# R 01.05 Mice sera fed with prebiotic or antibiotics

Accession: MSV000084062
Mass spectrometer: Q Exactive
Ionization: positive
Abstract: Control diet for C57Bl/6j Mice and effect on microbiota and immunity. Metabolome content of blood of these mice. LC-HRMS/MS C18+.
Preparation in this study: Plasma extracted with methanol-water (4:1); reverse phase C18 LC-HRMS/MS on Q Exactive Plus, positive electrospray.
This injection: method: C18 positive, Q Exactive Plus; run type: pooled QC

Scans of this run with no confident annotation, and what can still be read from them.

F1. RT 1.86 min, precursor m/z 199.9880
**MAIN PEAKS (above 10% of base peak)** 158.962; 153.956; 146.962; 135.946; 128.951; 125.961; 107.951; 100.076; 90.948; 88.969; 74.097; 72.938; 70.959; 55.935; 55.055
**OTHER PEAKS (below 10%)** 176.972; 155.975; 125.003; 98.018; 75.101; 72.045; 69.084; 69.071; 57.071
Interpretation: Reads as inorganic or metal-containing ion.

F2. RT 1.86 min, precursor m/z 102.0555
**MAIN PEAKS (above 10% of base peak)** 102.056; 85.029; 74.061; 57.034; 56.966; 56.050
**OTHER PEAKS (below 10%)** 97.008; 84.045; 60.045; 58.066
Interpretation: C4H8NO2+; most likely C4H7NO2 as [M+H]+. No structure assigned.
Candidates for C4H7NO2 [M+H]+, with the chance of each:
Acetoacetamide, CC(=O)CC(N)=O (27%)
not listed (73%)
Peak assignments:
56.050 C3H6N+ (loss of CH2O2)
57.034 C3H5O+ (loss of CH3NO)
58.066 C3H8N+ (loss of CO2)
60.045 C2H6NO+ (loss of C2H2O)
74.061 C3H8NO+ (loss of CO)
84.045 C4H6NO+ (loss of H2O)
85.029 C4H5O2+ (loss of NH3)
102.056 C4H8NO2+ precursor

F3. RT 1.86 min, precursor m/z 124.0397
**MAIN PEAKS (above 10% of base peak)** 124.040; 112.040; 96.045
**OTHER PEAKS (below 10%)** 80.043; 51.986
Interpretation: C6H6NO2+; most likely C6H5NO2 as [M+H]+. No structure assigned. This scan alone may not settle the call.
Candidates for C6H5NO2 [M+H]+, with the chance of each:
Picolinic acid, O=C(O)c1ccccn1 (26%)
5-hydroxypyridine-2-carbaldehyde, O=Cc1ccc(O)cn1 (3%)
not listed (71%)
Peak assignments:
96.045 C5H6NO+ (loss of CO)
124.040 C6H6NO2+ precursor

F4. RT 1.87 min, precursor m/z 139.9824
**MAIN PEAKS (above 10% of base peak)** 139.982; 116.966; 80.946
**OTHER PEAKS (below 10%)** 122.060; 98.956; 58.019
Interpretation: Reads as inorganic or metal-containing ion.

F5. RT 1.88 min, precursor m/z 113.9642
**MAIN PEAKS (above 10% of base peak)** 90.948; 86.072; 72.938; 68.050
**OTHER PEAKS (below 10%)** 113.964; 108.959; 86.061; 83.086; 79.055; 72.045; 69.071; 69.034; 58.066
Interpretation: Likely iron adduct ion: FeC2H4NO+.

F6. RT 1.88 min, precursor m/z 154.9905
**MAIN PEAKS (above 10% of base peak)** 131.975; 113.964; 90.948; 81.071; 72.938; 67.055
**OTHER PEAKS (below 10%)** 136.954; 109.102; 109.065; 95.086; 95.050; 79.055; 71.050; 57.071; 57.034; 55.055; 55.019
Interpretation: Likely iron adduct ion: FeC4H7N2O+.

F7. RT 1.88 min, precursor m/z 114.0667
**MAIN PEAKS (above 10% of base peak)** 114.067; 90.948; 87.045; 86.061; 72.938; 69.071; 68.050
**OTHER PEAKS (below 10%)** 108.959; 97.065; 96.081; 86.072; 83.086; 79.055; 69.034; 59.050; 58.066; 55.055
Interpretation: Best ion formula, uncertain: C4H8N3O+.

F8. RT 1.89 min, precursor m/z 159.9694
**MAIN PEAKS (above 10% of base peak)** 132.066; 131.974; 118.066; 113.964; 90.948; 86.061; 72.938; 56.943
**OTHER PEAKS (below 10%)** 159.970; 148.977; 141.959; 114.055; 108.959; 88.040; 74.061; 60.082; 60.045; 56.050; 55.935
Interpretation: Reads as inorganic or metal-containing ion.
